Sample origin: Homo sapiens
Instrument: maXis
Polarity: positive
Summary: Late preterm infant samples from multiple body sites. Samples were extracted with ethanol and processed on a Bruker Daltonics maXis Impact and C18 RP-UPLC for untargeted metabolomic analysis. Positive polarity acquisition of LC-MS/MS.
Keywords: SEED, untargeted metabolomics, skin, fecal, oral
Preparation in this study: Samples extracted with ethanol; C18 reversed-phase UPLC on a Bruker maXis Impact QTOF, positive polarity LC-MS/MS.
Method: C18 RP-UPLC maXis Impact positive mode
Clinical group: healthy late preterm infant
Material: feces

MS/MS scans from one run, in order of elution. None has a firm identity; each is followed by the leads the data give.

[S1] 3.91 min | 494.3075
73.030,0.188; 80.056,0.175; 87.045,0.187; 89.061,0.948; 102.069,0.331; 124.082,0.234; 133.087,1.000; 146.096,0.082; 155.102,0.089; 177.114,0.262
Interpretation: Fragments with one fitting formula: 89.061 C4H9O2+, 87.045 C4H7O2+, 73.030 C3H5O2+.

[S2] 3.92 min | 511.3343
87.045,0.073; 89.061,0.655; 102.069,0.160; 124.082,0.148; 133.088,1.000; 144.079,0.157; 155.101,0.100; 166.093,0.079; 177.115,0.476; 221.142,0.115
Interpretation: Fragments with one fitting formula: 89.061 C4H9O2+, 87.045 C4H7O2+.

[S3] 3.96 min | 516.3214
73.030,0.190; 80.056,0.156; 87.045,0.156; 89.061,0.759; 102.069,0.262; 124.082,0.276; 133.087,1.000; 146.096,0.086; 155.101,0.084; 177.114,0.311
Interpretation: Ion formula probably C26H46NO9+. This scan alone may not settle the call. Estimated probability 0.72.
Peak assignments: 177.114 C8H17O4+ | 146.096 C10H12N+ | 133.087 C6H13O3+ | 89.061 C4H9O2+ | 87.045 C4H7O2+ | 73.030 C3H5O2+

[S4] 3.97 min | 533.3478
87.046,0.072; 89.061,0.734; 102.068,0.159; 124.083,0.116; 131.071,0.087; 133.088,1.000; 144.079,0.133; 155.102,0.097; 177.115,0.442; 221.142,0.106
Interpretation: Fragments with one fitting formula: 89.061 C4H9O2+, 87.046 C4H7O2+.

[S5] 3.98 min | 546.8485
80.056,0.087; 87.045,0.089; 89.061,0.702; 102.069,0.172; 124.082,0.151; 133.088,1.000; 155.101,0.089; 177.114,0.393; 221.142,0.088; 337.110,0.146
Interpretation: Fragments with one fitting formula: 89.061 C4H9O2+, 87.045 C4H7O2+.

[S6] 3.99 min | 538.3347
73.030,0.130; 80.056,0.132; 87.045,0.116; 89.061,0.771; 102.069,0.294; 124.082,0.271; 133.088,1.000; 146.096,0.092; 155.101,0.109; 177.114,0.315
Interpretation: Fragments with one fitting formula: 89.061 C4H9O2+, 87.045 C4H7O2+, 73.030 C3H5O2+.

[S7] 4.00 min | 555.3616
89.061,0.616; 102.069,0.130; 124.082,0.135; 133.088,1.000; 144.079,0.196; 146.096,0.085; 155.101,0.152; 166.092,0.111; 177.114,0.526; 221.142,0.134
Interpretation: Fragments with one fitting formula: 89.061 C4H9O2+.

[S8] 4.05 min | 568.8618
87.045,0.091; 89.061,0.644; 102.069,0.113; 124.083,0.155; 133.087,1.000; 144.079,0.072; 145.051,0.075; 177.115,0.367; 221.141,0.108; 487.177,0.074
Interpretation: Fragments with one fitting formula: 89.061 C4H9O2+, 87.045 C4H7O2+.

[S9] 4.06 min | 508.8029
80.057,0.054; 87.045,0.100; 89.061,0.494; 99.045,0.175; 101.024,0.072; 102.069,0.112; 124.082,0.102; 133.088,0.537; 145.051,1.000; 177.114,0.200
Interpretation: Fragments with one fitting formula: 89.061 C4H9O2+, 87.045 C4H7O2+.

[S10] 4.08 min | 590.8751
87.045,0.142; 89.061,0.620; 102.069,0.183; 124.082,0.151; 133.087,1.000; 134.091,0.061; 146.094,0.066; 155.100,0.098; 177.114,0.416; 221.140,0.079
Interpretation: Fragments with one fitting formula: 89.061 C4H9O2+, 87.045 C4H7O2+.

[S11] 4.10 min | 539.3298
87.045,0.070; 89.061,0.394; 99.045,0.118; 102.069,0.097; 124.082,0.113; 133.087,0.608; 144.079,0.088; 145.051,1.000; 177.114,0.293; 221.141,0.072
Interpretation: Fragments with one fitting formula: 89.061 C4H9O2+, 87.045 C4H7O2+.

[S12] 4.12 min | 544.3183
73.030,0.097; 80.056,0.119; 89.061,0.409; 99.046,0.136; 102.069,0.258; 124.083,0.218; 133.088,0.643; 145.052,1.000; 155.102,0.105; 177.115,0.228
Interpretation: Fragments with one fitting formula: 89.061 C4H9O2+, 73.030 C3H5O2+.

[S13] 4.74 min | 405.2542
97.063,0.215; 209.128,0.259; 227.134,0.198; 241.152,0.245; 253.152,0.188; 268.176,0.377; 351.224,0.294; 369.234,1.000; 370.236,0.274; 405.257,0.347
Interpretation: Ion formula probably C20H37O8+. This scan alone may not settle the call. Some main peaks are unassigned, so the spectrum may be mixed.

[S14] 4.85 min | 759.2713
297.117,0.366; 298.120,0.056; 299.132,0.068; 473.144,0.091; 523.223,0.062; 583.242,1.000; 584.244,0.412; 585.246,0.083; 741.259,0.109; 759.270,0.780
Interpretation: Neutral losses: H2O to 741.259, C6H8O6 to 583.242.

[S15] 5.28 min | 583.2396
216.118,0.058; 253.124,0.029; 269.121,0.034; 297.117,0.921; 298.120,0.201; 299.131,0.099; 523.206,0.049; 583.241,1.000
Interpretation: Ion formula probably C26H40NaO13+. This scan alone may not settle the call. Estimated probability 0.68.
Peak assignments: 583.241 precursor | 297.117 C18H17O4+

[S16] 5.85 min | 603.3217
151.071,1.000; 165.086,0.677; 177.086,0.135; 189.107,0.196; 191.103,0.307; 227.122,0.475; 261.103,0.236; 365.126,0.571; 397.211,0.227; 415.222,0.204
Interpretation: Candidate ion formulas, none certain: C30H49N2NaO7P+ 0.31.

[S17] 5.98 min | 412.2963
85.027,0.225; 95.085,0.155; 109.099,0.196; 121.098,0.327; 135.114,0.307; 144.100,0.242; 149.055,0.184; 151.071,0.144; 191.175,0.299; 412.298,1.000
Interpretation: Ion formula probably C19H42NO8+. This spectrum alone may not be enough to confirm it. Some main peaks are unassigned, so the spectrum may be mixed.

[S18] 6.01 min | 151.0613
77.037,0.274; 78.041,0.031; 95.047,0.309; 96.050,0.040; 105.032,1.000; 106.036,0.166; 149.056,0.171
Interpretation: C6H7N4O+; most likely C6H6N4O as [M+H]+. No structure assigned. This scan alone may not settle the call. Estimated probability 0.83.

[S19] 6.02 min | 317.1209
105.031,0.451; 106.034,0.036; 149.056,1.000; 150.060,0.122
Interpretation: Candidate ion formulas, none certain: C13H21N2O5S+ 0.09.

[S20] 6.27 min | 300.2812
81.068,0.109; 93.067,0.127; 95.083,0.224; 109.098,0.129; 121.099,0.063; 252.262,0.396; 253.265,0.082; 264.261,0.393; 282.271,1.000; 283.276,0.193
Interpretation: Neutral losses: H2O to 282.271, 2 H2O to 264.261.

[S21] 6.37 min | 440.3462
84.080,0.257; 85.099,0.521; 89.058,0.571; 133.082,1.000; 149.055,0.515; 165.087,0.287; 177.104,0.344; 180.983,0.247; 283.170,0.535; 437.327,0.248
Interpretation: Fragments with one fitting formula: 84.080 C5H10N+.

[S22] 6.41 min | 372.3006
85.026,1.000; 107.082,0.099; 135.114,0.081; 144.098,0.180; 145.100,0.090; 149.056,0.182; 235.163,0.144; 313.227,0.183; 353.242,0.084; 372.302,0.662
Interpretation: Neutral losses: C3H9N to 313.227.

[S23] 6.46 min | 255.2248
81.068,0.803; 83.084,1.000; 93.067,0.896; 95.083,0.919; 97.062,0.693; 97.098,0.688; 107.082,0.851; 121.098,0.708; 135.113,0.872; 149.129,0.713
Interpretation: Unassigned.

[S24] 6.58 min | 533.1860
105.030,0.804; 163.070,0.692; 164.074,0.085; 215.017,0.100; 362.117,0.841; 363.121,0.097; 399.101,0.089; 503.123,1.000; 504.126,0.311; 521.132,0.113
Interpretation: Ion formula probably C30H29O9+. This ion alone may not settle the call. Some main peaks are unassigned, so the spectrum may be mixed.

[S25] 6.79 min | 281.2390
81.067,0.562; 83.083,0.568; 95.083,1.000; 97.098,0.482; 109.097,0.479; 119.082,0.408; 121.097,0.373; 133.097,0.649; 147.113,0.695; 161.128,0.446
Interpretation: No confident match or formula.

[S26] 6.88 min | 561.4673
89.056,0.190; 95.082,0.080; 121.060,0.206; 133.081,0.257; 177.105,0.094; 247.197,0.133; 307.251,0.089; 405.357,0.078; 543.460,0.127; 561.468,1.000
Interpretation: Neutral losses: H2O to 543.460.

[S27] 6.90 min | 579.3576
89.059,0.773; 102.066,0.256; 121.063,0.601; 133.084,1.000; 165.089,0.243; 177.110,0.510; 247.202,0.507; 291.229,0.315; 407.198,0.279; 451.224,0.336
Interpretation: No annotation.

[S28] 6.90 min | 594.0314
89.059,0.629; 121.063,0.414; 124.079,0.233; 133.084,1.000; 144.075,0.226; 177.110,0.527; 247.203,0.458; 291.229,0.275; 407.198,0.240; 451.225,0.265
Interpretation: Fragments with one fitting formula: 89.059 C4H9O2+.

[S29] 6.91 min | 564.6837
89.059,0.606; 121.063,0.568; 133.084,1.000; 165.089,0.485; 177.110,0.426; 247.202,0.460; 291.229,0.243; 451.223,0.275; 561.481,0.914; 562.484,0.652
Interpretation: Fragments with one fitting formula: 89.059 C4H9O2+.

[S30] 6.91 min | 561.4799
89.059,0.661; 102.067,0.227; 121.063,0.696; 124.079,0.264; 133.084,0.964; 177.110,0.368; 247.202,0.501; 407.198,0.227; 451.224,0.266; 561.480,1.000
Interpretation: Not annotated.

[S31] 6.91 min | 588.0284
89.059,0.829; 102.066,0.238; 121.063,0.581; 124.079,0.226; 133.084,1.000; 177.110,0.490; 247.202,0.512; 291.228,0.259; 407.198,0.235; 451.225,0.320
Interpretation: Fragments with one fitting formula: 89.059 C4H9O2+.

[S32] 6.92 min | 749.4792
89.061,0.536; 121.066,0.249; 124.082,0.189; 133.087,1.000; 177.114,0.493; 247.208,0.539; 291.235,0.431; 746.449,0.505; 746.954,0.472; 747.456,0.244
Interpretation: Fragments with one fitting formula: 89.061 C4H9O2+.

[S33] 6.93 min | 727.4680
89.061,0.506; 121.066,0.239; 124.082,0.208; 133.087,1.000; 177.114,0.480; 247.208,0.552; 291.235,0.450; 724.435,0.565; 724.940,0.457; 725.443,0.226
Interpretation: Fragments with one fitting formula: 89.061 C4H9O2+.

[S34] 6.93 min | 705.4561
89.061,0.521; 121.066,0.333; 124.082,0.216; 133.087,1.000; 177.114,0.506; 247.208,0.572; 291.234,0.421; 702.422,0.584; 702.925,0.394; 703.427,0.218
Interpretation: Fragments with one fitting formula: 89.061 C4H9O2+.
